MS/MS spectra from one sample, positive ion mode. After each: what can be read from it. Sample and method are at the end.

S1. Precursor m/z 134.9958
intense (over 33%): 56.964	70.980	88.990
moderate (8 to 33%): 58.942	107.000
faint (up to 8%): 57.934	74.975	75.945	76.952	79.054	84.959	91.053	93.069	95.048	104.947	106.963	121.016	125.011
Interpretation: Probably not a sample metabolite as such: calcium adduct ion, CaC2H7O4+. (p = 0.93). RT = 16.8 min

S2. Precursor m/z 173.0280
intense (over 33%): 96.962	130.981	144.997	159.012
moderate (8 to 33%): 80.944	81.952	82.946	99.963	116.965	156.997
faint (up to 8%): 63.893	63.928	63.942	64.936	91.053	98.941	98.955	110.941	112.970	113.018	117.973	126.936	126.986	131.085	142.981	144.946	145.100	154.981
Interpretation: Reads as inorganic or metal-containing ion. A better scan would help confirm this. (p = 0.78). RT = 16.8 min

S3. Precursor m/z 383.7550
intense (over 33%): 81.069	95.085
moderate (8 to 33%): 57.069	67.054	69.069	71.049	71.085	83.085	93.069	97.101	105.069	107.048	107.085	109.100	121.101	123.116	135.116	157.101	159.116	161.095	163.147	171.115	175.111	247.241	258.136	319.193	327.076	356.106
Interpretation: Low-mass fragments fit 163.147 C12H19+, 159.116 C12H15+, 157.101 C12H13+, 135.116 C10H15+, 123.116 C9H15+, 121.101 C9H13+, 109.100 C8H13+, 107.085 C8H11+, 107.048 C7H7O+, 105.069 C8H9+, 97.101 C7H13+, 95.085 C7H11+, 93.069 C7H9+, 83.085 C6H11+, 81.069 C6H9+, 71.085 C5H11+, 71.049 C4H7O+, 69.069 C5H9+, 67.054 C5H7+, 57.069 C4H9+. RT = 16.8 min

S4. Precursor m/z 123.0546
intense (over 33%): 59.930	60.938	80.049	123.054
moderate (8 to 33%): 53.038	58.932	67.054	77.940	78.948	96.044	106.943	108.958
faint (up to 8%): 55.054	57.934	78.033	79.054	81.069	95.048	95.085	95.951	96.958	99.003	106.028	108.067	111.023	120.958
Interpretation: C6H6N2O, seen as [M+H]+; assigned to Nicotinamide, NC(=O)c1cccnc1. RT = 16.9 min

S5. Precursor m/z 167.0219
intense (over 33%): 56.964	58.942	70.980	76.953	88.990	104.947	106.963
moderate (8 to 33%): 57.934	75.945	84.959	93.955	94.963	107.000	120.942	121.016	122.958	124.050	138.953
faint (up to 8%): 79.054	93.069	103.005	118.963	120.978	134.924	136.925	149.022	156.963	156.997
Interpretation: Reads as inorganic or metal-containing ion. (p = 0.80). RT = 16.7 min

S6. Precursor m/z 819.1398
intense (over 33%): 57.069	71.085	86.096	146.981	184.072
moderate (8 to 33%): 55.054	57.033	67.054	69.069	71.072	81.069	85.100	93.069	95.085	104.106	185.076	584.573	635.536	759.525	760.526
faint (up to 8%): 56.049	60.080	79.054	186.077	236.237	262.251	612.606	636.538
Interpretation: Low-mass fragments fit 104.106 C5H14NO+, 95.085 C7H11+, 93.069 C7H9+, 86.096 C5H12N+, 85.100 C6H13+, 81.069 C6H9+, 79.054 C6H7+, 71.085 C5H11+, 69.069 C5H9+, 67.054 C5H7+, 60.080 C3H10N+, 57.069 C4H9+, 57.033 C3H5O+, 56.049 C3H6N+, 55.054 C4H7+. Commonly read as 104.106 (choline), though other structures fit. RT = 16.9 min

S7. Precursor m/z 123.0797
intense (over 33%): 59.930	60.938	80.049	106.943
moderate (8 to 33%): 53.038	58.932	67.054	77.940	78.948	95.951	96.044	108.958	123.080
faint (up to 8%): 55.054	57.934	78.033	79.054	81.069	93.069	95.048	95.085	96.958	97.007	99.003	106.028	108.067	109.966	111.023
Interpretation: C8H11O+; most likely C8H10O as [M+H]+. No structure assigned. Some main peaks are unassigned, so the spectrum may be mixed. RT = 16.9 min

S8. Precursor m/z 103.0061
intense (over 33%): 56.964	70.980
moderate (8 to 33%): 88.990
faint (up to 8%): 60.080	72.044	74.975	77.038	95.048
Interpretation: Probably not a sample metabolite as such: calcium adduct ion, CaC2H7O2+. (p = 0.87). RT = 16.8 min

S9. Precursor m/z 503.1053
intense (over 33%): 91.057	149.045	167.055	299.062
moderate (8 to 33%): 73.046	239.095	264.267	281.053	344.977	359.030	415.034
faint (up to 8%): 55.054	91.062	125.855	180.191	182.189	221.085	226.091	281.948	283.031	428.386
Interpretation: Low-mass fragments fit 167.055 C6H7N4O2+, 149.045 C6H5N4O+, 55.054 C4H7+. RT = 16.7 min

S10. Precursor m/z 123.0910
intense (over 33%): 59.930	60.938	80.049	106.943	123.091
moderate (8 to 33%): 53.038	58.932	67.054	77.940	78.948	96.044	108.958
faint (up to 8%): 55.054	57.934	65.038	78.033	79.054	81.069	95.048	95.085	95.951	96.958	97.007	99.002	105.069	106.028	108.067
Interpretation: Ion formula probably C7H11N2+. This spectrum alone may not be enough to confirm it. RT = 16.8 min

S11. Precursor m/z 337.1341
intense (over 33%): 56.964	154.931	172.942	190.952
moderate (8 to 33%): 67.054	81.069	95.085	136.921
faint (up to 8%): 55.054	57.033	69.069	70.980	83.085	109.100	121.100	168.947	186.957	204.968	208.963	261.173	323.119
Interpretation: Low-mass fragments fit 95.085 C7H11+, 81.069 C6H9+, 69.069 C5H9+, 67.054 C5H7+. RT = 16.8 min

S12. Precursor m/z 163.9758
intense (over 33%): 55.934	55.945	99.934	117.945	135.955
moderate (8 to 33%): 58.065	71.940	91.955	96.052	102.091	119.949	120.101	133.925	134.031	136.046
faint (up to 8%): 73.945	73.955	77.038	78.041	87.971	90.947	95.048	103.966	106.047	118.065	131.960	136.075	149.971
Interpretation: Reads as inorganic or metal-containing ion. (p = 0.80). RT = 16.9 min

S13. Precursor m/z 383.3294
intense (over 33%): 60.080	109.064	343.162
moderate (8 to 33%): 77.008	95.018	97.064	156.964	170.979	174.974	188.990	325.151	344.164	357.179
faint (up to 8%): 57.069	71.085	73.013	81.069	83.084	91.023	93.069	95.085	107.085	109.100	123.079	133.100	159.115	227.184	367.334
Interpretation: Composition C27H43O+; not identified further. A better scan would help confirm this. Some main peaks are unassigned, so the spectrum may be mixed. RT = 16.8 min

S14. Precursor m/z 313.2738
intense (over 33%): 57.033 [C3H5O+]	57.069 [C4H9+]	71.085 [C5H11+]	95.085 [C7H11+]	299.060	313.272 [C19H37O3+ (precursor)]
moderate (8 to 33%): 55.054 [C4H7+]	67.054 [C5H7+]	69.069 [C5H9+]	81.069 [C6H9+]	83.085 [C6H11+]	85.100 [C6H13+]	97.100 [C7H13+]	109.100 [C8H13+]	123.116 [C9H15+ loss of C10H22O3]	283.029
faint (up to 8%): 73.046	78.001	89.059	103.075 [C5H11O2+]	141.126	144.934	239.236	257.245	265.021	266.998	281.051	300.061
Interpretation: A weak lead: MG 16:0, C19H38O4, [M+H-H2O]+. (p = 0.63). RT = 16.8 min

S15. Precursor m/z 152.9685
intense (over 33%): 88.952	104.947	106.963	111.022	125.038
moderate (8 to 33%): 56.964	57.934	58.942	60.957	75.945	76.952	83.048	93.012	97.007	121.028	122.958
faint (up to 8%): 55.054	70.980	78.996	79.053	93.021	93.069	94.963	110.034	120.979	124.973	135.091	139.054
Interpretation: Losses from the precursor: CH2O2 to 106.963, CH2O2 + H2O to 88.952. RT = 16.8 min

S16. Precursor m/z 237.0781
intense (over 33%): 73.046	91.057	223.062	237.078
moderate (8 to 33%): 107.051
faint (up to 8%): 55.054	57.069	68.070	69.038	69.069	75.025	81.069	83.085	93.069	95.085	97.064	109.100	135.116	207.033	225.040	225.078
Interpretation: Reads as siloxane background ion. (p = 0.95). RT = 16.7 min

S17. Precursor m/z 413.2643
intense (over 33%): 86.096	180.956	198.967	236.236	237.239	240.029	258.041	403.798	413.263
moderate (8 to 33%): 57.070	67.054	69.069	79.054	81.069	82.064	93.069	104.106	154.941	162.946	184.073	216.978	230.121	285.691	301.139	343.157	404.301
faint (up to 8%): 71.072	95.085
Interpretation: Low-mass fragments fit 104.106 C5H14NO+, 95.085 C7H11+, 93.069 C7H9+, 86.096 C5H12N+, 82.064 C5H8N+, 81.069 C6H9+, 79.054 C6H7+, 69.069 C5H9+, 67.054 C5H7+, 57.070 C4H9+. Commonly read as 104.106 (choline), though other structures fit. RT = 16.9 min

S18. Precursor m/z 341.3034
intense (over 33%): 57.069 [C4H9+]	71.085 [C5H11+]	73.046	91.057	341.304 [C21H41O3+ (precursor)]
moderate (8 to 33%): 55.054 [C4H7+]	57.033 [C3H5O+]	67.054 [C5H7+]	69.069 [C5H9+]	81.069 [C6H9+]	83.085 [C6H11+]	85.100 [C6H13+]	95.085 [C7H11+]	97.100 [C7H13+]	109.100 [C8H13+]	123.115 [C9H15+]	176.934	324.984
faint (up to 8%): 89.086	111.116 [C8H15+]	158.924	178.950	194.946	212.206	233.792	285.277 [C18H37O2+ loss of C3H4O]	303.298	324.879
Interpretation: Probably MG 18:0, C21H42O4, as [M+H-H2O]+. (p = 0.83). RT = 16.8 min

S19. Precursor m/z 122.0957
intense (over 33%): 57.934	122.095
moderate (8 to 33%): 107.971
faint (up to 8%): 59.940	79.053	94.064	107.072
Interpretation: Ion formula probably C8H12N+. Some main peaks are unassigned, so the spectrum may be mixed. RT = 16.9 min

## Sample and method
Mass spectrometer: Orbitrap Fusion Lumos
Run type: blank
Method: C18 HSS T3, positive mode
Dataset: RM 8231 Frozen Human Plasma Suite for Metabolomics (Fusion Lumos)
